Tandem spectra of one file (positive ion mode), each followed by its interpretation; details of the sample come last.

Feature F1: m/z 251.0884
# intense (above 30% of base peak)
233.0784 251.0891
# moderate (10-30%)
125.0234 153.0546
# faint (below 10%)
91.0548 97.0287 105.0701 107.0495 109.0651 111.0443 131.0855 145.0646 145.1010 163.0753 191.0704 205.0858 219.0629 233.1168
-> Tentative composition C11H16NaO5+. Confidence 0.83. Retention 220 s.
Peak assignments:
- 251.0891 = C11H16NaO5+ (precursor)
- 233.0784 = C11H14NaO4+
- 219.0629 = C10H12NaO4+
- 191.0704 = C11H11O3+
- 163.0753 = C10H11O2+
- 153.0546 = C8H9O3+
- 145.0646 = C10H9O+
- 131.0855 = C10H11+
- 125.0234 = C6H5O3+
- 111.0443 = C6H7O2+
- 109.0651 = C7H9O+
- 107.0495 = C7H7O+
- 105.0701 = C8H9+
- 97.0287 = C5H5O2+
- 91.0548 = C7H7+

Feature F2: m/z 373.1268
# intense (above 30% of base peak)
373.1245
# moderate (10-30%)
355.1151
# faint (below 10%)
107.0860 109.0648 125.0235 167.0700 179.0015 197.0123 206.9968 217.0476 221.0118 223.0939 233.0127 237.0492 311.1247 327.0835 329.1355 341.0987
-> C18H22NaO7+; most likely C18H22O7 as [M+Na]+. No structure assigned. A better scan would help confirm this. Confidence 0.78. Retention 227 s.
Peak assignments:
- 373.1245 = C18H22NaO7+ (precursor)
- 355.1151 = C18H20NaO6+
- 341.0987 = C17H18NaO6+
- 329.1355 = C17H22NaO5+
- 327.0835 = C16H16NaO6+
- 311.1247 = C17H20NaO4+
- 223.0939 = C10H16NaO4+
- 217.0476 = C10H10NaO4+
- 167.0700 = C9H11O3+
- 125.0235 = C6H5O3+
- 109.0648 = C7H9O+
- 107.0860 = C8H11+

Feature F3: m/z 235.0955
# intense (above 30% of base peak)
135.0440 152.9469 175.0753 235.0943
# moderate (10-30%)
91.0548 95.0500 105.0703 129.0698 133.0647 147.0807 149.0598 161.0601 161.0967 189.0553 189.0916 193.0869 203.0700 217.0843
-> Losses from the precursor: CH4O to 203.0700, CH2O2 to 189.0916, C2H6O to 189.0553, C2H4O2 to 175.0753. By mass alone: 129.0698 C10H9+, 105.0703 C8H9+, 95.0500 C6H7O+, 91.0548 C7H7+. Commonly read as 91.0548 (benzyl or tropylium), though other structures fit. Formula: undetermined. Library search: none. Retention 215 s.

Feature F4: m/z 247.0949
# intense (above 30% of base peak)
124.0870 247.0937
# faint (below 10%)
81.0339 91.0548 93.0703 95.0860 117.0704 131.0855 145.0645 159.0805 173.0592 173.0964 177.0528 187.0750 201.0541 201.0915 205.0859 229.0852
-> Losses from the precursor: H2O to 229.0852, C2H4O2 to 187.0750. By mass alone: 131.0855 C10H11+, 124.0870 C6H10N3+, 117.0704 C9H9+, 95.0860 C7H11+, 93.0703 C7H9+, 91.0548 C7H7+, 81.0339 C5H5O+. Formula: undetermined. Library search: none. Retention 204 s.

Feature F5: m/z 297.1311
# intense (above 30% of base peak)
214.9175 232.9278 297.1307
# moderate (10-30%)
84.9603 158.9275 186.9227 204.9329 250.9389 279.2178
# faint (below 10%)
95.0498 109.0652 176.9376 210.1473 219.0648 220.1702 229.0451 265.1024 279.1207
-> Losses from the precursor: H2O to 279.1207. By mass alone: 109.0652 C7H9O+, 95.0498 C6H7O+. Formula: undetermined. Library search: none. Retention 195 s.

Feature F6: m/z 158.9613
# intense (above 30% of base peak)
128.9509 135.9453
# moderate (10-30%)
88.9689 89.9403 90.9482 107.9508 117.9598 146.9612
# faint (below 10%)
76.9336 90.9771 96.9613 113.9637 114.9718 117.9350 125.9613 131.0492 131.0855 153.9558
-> Likely inorganic or metal-containing ion. Confidence 0.80. Retention 210 s.

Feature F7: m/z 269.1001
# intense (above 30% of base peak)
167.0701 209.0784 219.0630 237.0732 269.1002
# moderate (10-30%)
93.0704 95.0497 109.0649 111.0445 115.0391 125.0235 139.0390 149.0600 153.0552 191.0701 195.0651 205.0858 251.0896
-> Tentative composition C11H18NaO6+. Confidence 0.72. Retention 202 s.
Peak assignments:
- 269.1002 = C11H18NaO6+ (precursor)
- 251.0896 = C11H16NaO5+
- 237.0732 = C10H14NaO5+
- 209.0784 = C9H14NaO4+
- 195.0651 = C10H11O4+
- 191.0701 = C11H11O3+
- 167.0701 = C9H11O3+
- 153.0552 = C8H9O3+
- 149.0600 = C9H9O2+
- 139.0390 = C7H7O3+
- 125.0235 = C6H5O3+
- 115.0391 = C5H7O3+
- 111.0445 = C6H7O2+
- 109.0649 = C7H9O+
- 95.0497 = C6H7O+
- 93.0704 = C7H9+

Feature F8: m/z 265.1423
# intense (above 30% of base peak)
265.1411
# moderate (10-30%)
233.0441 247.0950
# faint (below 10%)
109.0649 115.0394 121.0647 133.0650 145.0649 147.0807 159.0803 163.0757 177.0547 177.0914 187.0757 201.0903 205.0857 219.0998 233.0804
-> By mass alone: 115.0394 C5H7O3+. Formula: undetermined. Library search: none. Retention 205 s.

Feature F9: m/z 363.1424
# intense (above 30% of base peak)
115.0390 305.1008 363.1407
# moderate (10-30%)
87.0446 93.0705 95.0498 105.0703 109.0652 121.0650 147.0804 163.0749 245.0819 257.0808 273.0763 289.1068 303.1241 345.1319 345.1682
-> Losses from the precursor: H2O to 345.1319. Ranked ion formulas (unconfirmed): C19H23O7+ 0.89. If C19H23O7+: fragment formulas: 345.1319 C19H21O6+, 305.1008 C16H17O6+, 303.1241 C17H19O5+, 289.1068 C16H17O5+, 273.0763 C15H13O5+, 257.0808 C15H13O4+, 245.0819 C14H13O4+, 163.0749 C10H11O2+, 147.0804 C10H11O+, 121.0650 C8H9O+, 115.0390 C5H7O3+, 109.0652 C7H9O+, 105.0703 C8H9+, 95.0498 C6H7O+, 93.0705 C7H9+, 87.0446 C4H7O2+. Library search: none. Retention 211 s.

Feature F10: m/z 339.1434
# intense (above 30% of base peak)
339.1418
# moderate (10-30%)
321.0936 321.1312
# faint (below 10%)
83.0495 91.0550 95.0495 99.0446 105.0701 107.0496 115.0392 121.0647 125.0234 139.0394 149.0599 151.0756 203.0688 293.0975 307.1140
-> By mass alone: 139.0394 C7H7O3+, 115.0392 C5H7O3+, 107.0496 C7H7O+, 105.0701 C8H9+, 99.0446 C5H7O2+, 95.0495 C6H7O+, 91.0550 C7H7+, 83.0495 C5H7O+. Commonly read as 91.0550 (benzyl or tropylium), though other structures fit. Formula: undetermined. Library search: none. Retention 195 s.

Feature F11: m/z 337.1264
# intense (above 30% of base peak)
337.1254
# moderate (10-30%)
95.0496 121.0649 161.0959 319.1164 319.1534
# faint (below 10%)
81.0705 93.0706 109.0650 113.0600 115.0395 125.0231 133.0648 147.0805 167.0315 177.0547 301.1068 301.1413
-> Losses from the precursor: H2O to 319.1164, 2 H2O to 301.1068, C6H8O6 to 161.0959. By mass alone: 115.0395 C5H7O3+, 95.0496 C6H7O+, 93.0706 C7H9+, 81.0705 C6H9+. Formula: undetermined. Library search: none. Retention 196 s.

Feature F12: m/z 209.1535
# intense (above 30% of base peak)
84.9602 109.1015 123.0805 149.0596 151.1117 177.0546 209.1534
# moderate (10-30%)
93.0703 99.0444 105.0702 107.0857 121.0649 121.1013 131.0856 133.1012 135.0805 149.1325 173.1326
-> C13H21O2+; most likely C13H20O2 as [M+H]+. No structure assigned. Confidence 0.82. Retention 210 s.
Peak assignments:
- 209.1534 = C13H21O2+ (precursor)
- 173.1326 = C13H17+
- 151.1117 = C10H15O+
- 149.1325 = C11H17+
- 135.0805 = C9H11O+
- 133.1012 = C10H13+
- 131.0856 = C10H11+
- 123.0805 = C8H11O+
- 121.1013 = C9H13+
- 121.0649 = C8H9O+
- 109.1015 = C8H13+
- 107.0857 = C8H11+
- 105.0702 = C8H9+
- 99.0444 = C5H7O2+
- 93.0703 = C7H9+

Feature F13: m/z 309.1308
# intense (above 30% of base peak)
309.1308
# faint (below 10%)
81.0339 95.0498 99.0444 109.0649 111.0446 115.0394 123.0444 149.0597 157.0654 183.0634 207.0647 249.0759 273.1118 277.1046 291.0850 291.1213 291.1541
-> Tentative composition C14H22NaO6+. Confidence 0.57. Retention 196 s.
Peak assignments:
- 309.1308 = C14H22NaO6+ (precursor)
- 291.1213 = C14H20NaO5+
- 277.1046 = C13H18NaO5+
- 207.0647 = C11H11O4+
- 183.0634 = C7H12NaO4+
- 157.0654 = C11H9O+
- 149.0597 = C9H9O2+
- 123.0444 = C7H7O2+
- 115.0394 = C5H7O3+
- 111.0446 = C6H7O2+
- 109.0649 = C7H9O+
- 99.0444 = C5H7O2+
- 95.0498 = C6H7O+
- 81.0339 = C5H5O+

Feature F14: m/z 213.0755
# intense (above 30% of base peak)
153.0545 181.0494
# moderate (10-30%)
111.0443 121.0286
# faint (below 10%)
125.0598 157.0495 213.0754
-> C10H13O5+; most likely C10H12O5 as [M+H]+. No structure assigned. Confidence 0.86. Retention 198 s.
Peak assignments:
- 213.0754 = C10H13O5+ (precursor)
- 181.0494 = C9H9O4+
- 157.0495 = C7H9O4+
- 153.0545 = C8H9O3+
- 125.0598 = C7H9O2+
- 121.0286 = C7H5O2+
- 111.0443 = C6H7O2+

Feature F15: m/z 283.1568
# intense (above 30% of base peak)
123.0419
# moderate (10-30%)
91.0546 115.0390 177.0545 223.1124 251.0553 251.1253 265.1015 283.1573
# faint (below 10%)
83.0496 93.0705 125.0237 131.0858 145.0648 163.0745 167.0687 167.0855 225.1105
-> By mass alone: 131.0858 C10H11+, 93.0705 C7H9+, 91.0546 C7H7+, 83.0496 C5H7O+. Formula: undetermined. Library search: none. Retention 205 s.

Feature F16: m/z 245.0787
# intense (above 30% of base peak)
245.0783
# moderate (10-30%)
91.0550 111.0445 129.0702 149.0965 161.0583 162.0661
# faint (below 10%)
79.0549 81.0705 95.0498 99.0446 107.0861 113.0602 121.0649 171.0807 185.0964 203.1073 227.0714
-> Tentative composition C12H14NaO4+. Confidence 0.59. Retention 207 s.
Peak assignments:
- 245.0783 = C12H14NaO4+ (precursor)
- 171.0807 = C12H11O+
- 161.0583 = C8H10NaO2+
- 149.0965 = C10H13O+
- 129.0702 = C10H9+
- 121.0649 = C8H9O+
- 113.0602 = C6H9O2+
- 111.0445 = C6H7O2+
- 107.0861 = C8H11+
- 99.0446 = C5H7O2+
- 95.0498 = C6H7O+
- 91.0550 = C7H7+
- 81.0705 = C6H9+
- 79.0549 = C6H7+

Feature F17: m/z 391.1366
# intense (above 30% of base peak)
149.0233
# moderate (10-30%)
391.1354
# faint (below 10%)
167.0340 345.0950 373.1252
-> C18H24NaO8+; most likely C18H24O8 as [M+Na]+. No structure assigned. A better scan would help confirm this. Confidence 0.85. Retention 208 s.
Peak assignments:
- 391.1354 = C18H24NaO8+ (precursor)
- 373.1252 = C18H22NaO7+
- 345.0950 = C16H18NaO7+
- 167.0340 = C8H7O4+
- 149.0233 = C8H5O3+

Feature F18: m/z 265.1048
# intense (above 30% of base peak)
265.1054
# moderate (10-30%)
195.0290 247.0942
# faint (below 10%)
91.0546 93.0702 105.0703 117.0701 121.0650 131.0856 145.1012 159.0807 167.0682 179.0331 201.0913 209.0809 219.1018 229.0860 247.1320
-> C12H18NaO5+; most likely C12H18O5 as [M+Na]+. No structure assigned. Confidence 0.73. Retention 216 s.
Peak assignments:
- 265.1054 = C12H18NaO5+ (precursor)
- 247.0942 = C12H16NaO4+
- 209.0809 = C11H13O4+
- 167.0682 = C7H12NaO3+
- 159.0807 = C11H11O+
- 145.1012 = C11H13+
- 131.0856 = C10H11+
- 121.0650 = C8H9O+
- 117.0701 = C9H9+
- 105.0703 = C8H9+
- 93.0702 = C7H9+
- 91.0546 = C7H7+

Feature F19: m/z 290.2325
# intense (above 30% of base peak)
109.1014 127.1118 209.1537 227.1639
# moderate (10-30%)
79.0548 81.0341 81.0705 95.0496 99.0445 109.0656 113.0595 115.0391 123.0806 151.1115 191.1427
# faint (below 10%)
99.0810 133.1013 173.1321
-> C15H32NO4+; most likely C15H28O4 as [M+NH4]+. No structure assigned. Confidence 0.81. Retention 210 s.
Peak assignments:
- 227.1639 = C13H23O3+
- 209.1537 = C13H21O2+
- 191.1427 = C13H19O+
- 173.1321 = C13H17+
- 151.1115 = C10H15O+
- 133.1013 = C10H13+
- 127.1118 = C8H15O+
- 123.0806 = C8H11O+
- 115.0391 = C5H7O3+
- 113.0595 = C6H9O2+
- 109.1014 = C8H13+
- 109.0656 = C7H9O+
- 99.0810 = C6H11O+
- 99.0445 = C5H7O2+
- 95.0496 = C6H7O+
- 81.0705 = C6H9+
- 81.0341 = C5H5O+
- 79.0548 = C6H7+

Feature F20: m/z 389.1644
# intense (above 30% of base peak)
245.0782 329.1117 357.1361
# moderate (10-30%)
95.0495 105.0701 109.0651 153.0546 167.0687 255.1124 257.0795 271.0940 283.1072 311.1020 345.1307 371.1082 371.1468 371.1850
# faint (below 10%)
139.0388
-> By mass alone: 109.0651 C7H9O+, 105.0701 C8H9+, 95.0495 C6H7O+. Formula: undetermined. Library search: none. Retention 218 s.

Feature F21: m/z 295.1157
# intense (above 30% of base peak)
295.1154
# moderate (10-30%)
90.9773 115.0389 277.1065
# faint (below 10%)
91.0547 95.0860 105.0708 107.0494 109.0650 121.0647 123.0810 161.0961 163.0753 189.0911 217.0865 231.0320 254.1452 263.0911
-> Losses from the precursor: H2O to 277.1065, CH4O to 263.0911, C5H8O4 to 163.0753. By mass alone: 123.0810 C8H11O+, 115.0389 C5H7O3+, 105.0708 C8H9+, 95.0860 C7H11+, 91.0547 C7H7+. Commonly read as 91.0547 (benzyl or tropylium), though other structures fit. Formula: undetermined. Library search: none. Retention 209 s.

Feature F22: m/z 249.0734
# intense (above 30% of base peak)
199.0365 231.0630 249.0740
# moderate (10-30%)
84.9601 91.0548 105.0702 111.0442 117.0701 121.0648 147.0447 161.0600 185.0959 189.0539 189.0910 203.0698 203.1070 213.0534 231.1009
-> Tentative composition C11H14NaO5+. Confidence 0.59. Retention 199 s.
Peak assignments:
- 249.0740 = C11H14NaO5+ (precursor)
- 231.0630 = C11H12NaO4+
- 189.0539 = C11H9O3+
- 161.0600 = C10H9O2+
- 147.0447 = C9H7O2+
- 121.0648 = C8H9O+
- 117.0701 = C9H9+
- 111.0442 = C6H7O2+
- 105.0702 = C8H9+
- 91.0548 = C7H7+

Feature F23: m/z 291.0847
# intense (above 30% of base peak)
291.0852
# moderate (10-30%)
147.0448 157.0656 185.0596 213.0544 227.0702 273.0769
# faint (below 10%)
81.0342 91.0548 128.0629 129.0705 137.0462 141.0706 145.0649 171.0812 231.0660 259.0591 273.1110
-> Tentatively Plumericin, CC=C1C(=O)OC23C=CC4C(C(=O)OC)=COC(OC12)C43 (C15H14O6, [M+H]+). Confidence 0.58. Retention 202 s.
Peak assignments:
- 291.0852 = C15H15O6+ (precursor)
- 273.0769 = C15H13O5+
- 259.0591 = C14H11O5+
- 231.0660 = C13H11O4+
- 227.0702 = C14H11O3+
- 213.0544 = C13H9O3+
- 185.0596 = C12H9O2+
- 171.0812 = C12H11O+
- 157.0656 = C11H9O+
- 147.0448 = C9H7O2+
- 145.0649 = C10H9O+
- 141.0706 = C11H9+
- 129.0705 = C10H9+
- 128.0629 = C10H8+•
- 91.0548 = C7H7+
- 81.0342 = C5H5O+
Chance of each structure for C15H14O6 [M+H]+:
- 58% Plumericin, CC=C1C(=O)OC23C=CC4C(C(=O)OC)=COC(OC12)C43
- 42% none of these

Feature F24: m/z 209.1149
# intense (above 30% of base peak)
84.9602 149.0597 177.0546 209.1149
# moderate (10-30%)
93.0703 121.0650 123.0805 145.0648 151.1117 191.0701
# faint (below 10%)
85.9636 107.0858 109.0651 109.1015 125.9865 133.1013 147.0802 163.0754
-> Tentative composition C10H18NaO3+. This spectrum alone may not be enough to confirm it. Some main peaks are unassigned, so the spectrum may be mixed. Retention 206 s.

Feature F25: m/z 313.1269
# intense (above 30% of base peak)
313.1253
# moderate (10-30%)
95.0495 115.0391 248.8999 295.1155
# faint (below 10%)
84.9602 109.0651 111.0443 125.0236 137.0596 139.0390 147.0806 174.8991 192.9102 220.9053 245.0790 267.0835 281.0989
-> By mass alone: 115.0391 C5H7O3+, 95.0495 C6H7O+. Formula: undetermined. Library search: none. Retention 195 s.

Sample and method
Species: Stachytarpheta cayennensis
Instrument: Q Exactive
This injection: extract: methanol-water (4:1); material: plant; method: C18 reverse phase, positive mode, Q Exactive; latitude and longitude as deposited: 21.64 N, 158.07 W
Data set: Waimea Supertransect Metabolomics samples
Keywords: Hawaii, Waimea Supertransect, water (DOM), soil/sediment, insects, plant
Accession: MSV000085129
